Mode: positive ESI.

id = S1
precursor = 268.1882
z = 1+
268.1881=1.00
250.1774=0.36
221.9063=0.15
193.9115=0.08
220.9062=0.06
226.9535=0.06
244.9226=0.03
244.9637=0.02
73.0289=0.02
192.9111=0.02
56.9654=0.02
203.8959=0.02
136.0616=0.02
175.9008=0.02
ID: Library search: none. Formula: undetermined. Losses from the precursor: H2O to 250.1774. Low-mass fragments fit 73.0289 C3H5O2+. Retention time: 5.3 min.

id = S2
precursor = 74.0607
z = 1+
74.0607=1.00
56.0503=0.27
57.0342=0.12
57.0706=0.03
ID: Tentative composition C3H8NO+. Estimated probability 0.89. Retention time: 5.3 min.
Candidates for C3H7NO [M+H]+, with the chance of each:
2-aminoprop-2-en-1-ol, C=C(N)CO 0.15
N-Methylacetamide, CNC(C)=O 0.11
Propanamide, CCC(N)=O 0.09
3-aminoprop-2-en-1-ol, NC=CCO 0.08
Aminoacetone, CC(=O)CN 0.07
something else 0.50
Peak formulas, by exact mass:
74.0607 = precursor
57.0342 = C3H5O+
56.0503 = C3H6N+

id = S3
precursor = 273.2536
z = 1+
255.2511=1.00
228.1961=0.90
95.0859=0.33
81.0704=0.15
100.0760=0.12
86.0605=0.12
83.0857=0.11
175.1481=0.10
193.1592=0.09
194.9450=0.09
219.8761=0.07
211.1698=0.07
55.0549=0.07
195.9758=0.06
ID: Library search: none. Formula: undetermined. Losses from the precursor: C2H7N to 228.1961. Low-mass fragments fit 100.0760 C5H10NO+, 86.0605 C4H8NO+, 83.0857 C6H11+, 55.0549 C4H7+. Retention time: 5.4 min.

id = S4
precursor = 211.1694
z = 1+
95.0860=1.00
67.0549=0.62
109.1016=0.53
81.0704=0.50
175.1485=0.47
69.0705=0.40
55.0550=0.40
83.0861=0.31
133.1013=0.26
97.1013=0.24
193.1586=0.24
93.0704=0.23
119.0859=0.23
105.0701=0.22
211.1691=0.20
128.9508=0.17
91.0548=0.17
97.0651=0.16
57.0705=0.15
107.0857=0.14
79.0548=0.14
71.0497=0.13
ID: Probably FA 13:1;O, C13H24O3, as [M+H-H2O]+. Estimated probability 0.74. Retention time: 5.4 min.
Peak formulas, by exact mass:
211.1691 = precursor
193.1586 = C13H21O+
175.1485 = C13H19+
133.1013 = C10H13+
109.1016 = C8H13+
107.0857 = C8H11+
105.0701 = C8H9+
97.1013 = C7H13+
97.0651 = C6H9O+
95.0860 = C7H11+
93.0704 = C7H9+
91.0548 = C7H7+
83.0861 = C6H11+
81.0704 = C6H9+
79.0548 = C6H7+
71.0497 = C4H7O+
69.0705 = C5H9+
67.0549 = C5H7+
57.0705 = C4H9+
55.0550 = C4H7+

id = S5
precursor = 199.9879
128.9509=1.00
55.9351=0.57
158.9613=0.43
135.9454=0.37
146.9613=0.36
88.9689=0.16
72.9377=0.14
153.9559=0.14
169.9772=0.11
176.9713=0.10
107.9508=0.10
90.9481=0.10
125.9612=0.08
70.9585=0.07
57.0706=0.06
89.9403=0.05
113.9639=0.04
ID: Likely inorganic or metal-containing ion. Estimated probability 0.80. Retention time: 5.4 min.

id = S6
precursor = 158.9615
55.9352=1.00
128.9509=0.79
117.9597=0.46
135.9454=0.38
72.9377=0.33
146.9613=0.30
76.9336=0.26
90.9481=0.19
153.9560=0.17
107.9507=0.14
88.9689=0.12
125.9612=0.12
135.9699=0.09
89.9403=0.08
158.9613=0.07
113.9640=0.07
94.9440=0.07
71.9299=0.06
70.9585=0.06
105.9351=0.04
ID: Likely inorganic or metal-containing ion. Estimated probability 0.80. Retention time: 5.4 min.

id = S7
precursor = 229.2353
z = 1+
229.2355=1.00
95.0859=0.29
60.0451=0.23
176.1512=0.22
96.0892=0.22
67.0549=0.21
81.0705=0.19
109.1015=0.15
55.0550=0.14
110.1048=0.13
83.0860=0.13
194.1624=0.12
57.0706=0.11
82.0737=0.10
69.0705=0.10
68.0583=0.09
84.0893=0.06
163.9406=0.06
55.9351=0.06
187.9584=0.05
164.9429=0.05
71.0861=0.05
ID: Ion C14H30NO+, likely [M+H]+ of C14H29NO; structure open. The selected precursor is its M+1 isotope peak. Estimated probability 0.90. Retention time: 5.4 min.

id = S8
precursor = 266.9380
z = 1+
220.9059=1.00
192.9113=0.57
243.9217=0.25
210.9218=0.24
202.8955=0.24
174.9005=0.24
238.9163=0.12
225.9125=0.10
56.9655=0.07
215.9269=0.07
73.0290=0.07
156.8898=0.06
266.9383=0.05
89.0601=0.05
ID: Likely inorganic or metal-containing ion. Estimated probability 0.80. Retention time: 5.4 min.

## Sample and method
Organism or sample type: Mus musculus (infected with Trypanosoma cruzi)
MS platform: Q Exactive
Study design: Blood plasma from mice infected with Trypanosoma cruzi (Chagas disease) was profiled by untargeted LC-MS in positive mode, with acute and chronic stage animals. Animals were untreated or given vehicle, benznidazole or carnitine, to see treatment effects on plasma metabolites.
Run details: method: polar C18, positive mode, Q Exactive; material: blood plasma; latitude and longitude as deposited: 35.19 N, 97.44 W; extract: methanol (100%); health: acute Chagas disease; treatment: vehicle
Project: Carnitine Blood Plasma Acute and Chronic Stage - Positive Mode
